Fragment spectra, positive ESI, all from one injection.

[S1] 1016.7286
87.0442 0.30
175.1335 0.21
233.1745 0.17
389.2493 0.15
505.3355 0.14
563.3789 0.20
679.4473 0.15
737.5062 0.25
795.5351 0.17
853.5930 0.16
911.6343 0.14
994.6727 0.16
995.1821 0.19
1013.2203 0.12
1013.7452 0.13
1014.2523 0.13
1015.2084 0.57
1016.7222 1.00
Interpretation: Low-mass fragments fit 87.0442 C4H7O2+. RT 10.2 min.

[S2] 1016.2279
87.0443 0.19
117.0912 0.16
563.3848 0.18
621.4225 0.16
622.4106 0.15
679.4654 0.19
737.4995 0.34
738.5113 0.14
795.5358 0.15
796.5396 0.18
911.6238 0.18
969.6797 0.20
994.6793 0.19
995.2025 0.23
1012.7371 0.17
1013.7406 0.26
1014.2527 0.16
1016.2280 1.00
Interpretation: Low-mass fragments fit 117.0912 C6H13O2+, 87.0443 C4H7O2+. RT 10.2 min.

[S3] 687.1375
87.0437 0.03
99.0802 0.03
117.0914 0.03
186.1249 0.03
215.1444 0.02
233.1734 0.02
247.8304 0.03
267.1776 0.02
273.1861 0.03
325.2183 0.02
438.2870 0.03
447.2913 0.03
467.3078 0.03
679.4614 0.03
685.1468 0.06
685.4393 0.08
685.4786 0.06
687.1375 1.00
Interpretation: Low-mass fragments fit 117.0914 C6H13O2+, 99.0802 C6H11O+, 87.0437 C4H7O2+. RT 10.2 min.

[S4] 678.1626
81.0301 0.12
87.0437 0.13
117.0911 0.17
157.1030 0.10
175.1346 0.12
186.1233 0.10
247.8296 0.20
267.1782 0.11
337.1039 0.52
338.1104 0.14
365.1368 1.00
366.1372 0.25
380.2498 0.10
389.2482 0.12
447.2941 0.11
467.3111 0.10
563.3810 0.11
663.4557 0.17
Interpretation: Low-mass fragments fit 117.0911 C6H13O2+, 87.0437 C4H7O2+. RT 10.2 min.

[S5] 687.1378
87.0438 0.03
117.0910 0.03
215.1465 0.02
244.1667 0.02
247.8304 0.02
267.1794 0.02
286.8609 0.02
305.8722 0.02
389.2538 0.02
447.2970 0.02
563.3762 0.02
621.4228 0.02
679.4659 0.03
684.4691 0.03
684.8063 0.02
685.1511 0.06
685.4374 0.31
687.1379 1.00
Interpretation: Low-mass fragments fit 117.0910 C6H13O2+, 87.0438 C4H7O2+. RT 10.2 min.

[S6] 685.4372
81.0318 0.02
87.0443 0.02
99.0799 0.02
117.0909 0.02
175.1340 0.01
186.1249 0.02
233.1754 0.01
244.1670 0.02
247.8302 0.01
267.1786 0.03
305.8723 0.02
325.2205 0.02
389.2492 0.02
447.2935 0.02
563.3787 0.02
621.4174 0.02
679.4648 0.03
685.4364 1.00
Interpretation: Ion formula probably C42H63NaO4P+. Another ion of the same compound would help confirm this. RT 10.2 min.

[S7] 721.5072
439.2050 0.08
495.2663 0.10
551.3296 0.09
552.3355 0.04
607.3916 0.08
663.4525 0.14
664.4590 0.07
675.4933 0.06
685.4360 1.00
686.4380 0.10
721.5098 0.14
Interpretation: Ion formula probably C44H70N2O4P+. Another ion of the same compound would help confirm this. Much of the strong signal is not assigned to this ion. RT 10.2 min.

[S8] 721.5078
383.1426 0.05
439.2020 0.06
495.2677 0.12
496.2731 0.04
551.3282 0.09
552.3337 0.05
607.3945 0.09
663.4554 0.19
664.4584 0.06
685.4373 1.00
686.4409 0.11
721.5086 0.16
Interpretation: Ion formula probably C44H70N2O4P+. Another ion of the same compound would help confirm this. Much of the strong signal is not assigned to this ion. RT 10.3 min.

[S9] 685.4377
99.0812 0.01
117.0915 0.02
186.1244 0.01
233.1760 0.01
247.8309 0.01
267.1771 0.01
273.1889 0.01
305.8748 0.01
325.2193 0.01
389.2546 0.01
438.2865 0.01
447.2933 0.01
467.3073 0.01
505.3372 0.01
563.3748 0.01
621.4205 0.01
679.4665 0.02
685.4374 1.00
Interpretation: Ion formula probably C42H63NaO4P+. Another ion of the same compound would help confirm this. RT 10.3 min.

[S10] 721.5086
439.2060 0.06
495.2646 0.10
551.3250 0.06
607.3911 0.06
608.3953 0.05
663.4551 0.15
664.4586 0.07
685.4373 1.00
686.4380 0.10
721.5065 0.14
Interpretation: Ion formula probably C44H70N2O4P+. Another ion of the same compound would help confirm this. Much of the strong signal is not assigned to this ion. RT 10.3 min.

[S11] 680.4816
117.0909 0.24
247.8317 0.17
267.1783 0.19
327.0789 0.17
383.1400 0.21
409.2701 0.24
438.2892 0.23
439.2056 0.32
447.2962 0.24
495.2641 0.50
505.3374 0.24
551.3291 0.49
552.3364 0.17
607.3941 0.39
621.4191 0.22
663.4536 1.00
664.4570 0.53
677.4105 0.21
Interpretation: [M+NH4]+ of C42H63O4P, probably Tris(2,4-di-tert-butylphenyl)phosphate, CC(C)(C)c1ccc(OP(=O)(Oc2ccc(C(C)(C)C)cc2C(C)(C)C)Oc2ccc(C(C)(C)C)cc2C(C)(C)C)c(C(C)(C)C)c1. RT 10.3 min.

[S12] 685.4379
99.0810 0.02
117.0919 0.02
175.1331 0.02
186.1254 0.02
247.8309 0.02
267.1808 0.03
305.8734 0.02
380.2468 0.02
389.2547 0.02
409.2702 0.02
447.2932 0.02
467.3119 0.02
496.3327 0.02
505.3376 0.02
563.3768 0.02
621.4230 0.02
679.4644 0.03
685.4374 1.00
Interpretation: Ion formula probably C42H63NaO4P+. Another ion of the same compound would help confirm this. RT 10.3 min.

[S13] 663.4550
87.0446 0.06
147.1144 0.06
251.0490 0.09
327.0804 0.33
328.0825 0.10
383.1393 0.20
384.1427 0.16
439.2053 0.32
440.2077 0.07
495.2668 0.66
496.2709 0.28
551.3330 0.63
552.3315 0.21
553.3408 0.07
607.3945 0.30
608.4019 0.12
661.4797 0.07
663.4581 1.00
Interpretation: [M+H]+ of C42H63O4P, probably Tris(2,4-di-tert-butylphenyl)phosphate, CC(C)(C)c1ccc(OP(=O)(Oc2ccc(C(C)(C)C)cc2C(C)(C)C)Oc2ccc(C(C)(C)C)cc2C(C)(C)C)c(C(C)(C)C)c1. RT 10.3 min.

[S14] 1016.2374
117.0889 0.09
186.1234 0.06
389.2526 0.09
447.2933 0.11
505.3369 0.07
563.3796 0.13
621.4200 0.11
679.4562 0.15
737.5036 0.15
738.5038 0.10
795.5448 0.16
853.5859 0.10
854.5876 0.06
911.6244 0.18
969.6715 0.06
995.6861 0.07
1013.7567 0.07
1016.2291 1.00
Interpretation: Not annotated. RT 10.3 min.

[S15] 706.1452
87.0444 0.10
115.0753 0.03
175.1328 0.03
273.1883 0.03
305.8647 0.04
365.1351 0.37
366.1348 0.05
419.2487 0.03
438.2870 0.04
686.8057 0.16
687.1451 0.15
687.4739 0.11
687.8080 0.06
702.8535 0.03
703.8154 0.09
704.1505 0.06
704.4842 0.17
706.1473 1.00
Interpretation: Low-mass fragments fit 115.0753 C6H11O2+, 87.0444 C4H7O2+. RT 10.4 min.

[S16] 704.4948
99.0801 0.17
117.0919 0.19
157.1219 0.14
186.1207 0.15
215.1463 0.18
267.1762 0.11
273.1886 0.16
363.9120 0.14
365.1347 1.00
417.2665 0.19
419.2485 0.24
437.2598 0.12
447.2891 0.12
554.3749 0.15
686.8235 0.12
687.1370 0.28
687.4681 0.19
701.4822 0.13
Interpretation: Precursor loses NH3 to 687.4681. Low-mass fragments fit 99.0801 C6H11O+. RT 10.4 min.

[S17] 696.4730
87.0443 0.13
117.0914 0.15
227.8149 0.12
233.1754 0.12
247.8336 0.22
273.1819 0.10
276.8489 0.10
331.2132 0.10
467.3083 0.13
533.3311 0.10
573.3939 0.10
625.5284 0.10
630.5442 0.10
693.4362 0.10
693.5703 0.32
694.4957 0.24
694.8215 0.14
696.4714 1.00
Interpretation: Low-mass fragments fit 117.0914 C6H13O2+, 87.0443 C4H7O2+. RT 10.4 min.

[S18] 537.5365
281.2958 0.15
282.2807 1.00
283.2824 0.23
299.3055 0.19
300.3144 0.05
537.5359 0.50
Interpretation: The ion is C34H69N2O2+. This scan alone may not settle the call. RT 10.4 min.

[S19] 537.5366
281.2953 0.13 <C18H37N2+>
282.2793 1.00 <C18H36NO+>
283.2831 0.12
299.3056 0.16 <C18H39N2O+>
537.5352 0.55 <precursor>
Interpretation: [M+H]+ of C34H68N2O2; a weak lead is N-[2-(hexadecanoylamino)ethyl]hexadecanamide, CCCCCCCCCCCCCCCC(=O)NCCNC(=O)CCCCCCCCCCCCCCC or something close to it. This scan alone may not settle the call. (p = 0.70). RT 10.4 min.
Ranked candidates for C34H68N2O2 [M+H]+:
N-[2-(hexadecanoylamino)ethyl]hexadecanamide, CCCCCCCCCCCCCCCC(=O)NCCNC(=O)CCCCCCCCCCCCCCC 70%
not listed 30%

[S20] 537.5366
281.2961 0.21 <C18H37N2+>
282.2798 1.00 <C18H36NO+>
283.2828 0.17
299.3048 0.19
537.5357 0.82 <precursor>
Interpretation: [M+H]+ of C34H68N2O2; a weak lead is N-[2-(hexadecanoylamino)ethyl]hexadecanamide, CCCCCCCCCCCCCCCC(=O)NCCNC(=O)CCCCCCCCCCCCCCC or something close to it. Class: Fatty Acyls. (p = 0.68). RT 10.5 min.
Ranked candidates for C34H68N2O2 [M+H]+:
N-[2-(hexadecanoylamino)ethyl]hexadecanamide, CCCCCCCCCCCCCCCC(=O)NCCNC(=O)CCCCCCCCCCCCCCC 68%
not listed 32%

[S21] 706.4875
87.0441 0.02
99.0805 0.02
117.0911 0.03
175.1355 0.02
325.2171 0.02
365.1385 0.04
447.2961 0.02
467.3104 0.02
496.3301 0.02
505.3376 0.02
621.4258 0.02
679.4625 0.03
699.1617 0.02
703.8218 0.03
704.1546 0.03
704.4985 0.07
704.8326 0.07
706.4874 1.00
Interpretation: Low-mass fragments fit 117.0911 C6H13O2+, 99.0805 C6H11O+, 87.0441 C4H7O2+. RT 10.5 min.

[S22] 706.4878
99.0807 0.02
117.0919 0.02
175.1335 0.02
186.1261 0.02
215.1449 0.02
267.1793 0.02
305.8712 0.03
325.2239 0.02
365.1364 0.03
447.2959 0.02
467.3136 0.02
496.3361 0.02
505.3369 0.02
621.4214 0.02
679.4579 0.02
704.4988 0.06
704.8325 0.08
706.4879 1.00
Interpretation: Low-mass fragments fit 99.0807 C6H11O+. RT 10.5 min.

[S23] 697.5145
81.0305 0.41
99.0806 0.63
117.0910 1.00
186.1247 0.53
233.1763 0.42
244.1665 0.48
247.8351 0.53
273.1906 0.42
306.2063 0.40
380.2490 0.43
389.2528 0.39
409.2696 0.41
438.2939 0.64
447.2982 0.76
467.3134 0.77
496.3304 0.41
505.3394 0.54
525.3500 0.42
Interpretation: Low-mass fragments fit 117.0910 C6H13O2+, 99.0806 C6H11O+. RT 10.6 min.

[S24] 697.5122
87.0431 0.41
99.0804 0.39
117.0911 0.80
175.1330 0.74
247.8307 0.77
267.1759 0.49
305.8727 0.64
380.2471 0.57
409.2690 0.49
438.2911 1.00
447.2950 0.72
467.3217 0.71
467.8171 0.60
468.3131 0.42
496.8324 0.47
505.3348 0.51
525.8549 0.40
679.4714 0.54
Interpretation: Low-mass fragments fit 117.0911 C6H13O2+, 99.0804 C6H11O+. RT 10.6 min.

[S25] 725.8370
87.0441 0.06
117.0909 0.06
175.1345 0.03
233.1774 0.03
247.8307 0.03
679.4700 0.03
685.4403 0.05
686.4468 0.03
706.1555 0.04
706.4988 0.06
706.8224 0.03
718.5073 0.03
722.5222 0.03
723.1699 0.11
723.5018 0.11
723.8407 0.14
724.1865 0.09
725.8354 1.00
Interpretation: Low-mass fragments fit 117.0909 C6H13O2+, 87.0441 C4H7O2+. RT 10.7 min.

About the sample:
Organism: Homo sapiens
MS platform: maXis
Preparation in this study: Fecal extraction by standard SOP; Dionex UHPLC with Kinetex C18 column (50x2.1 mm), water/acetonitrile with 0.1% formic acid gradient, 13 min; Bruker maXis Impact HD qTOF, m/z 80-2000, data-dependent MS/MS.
Run details: material: feces
Study: Danone fermentation study
MassIVE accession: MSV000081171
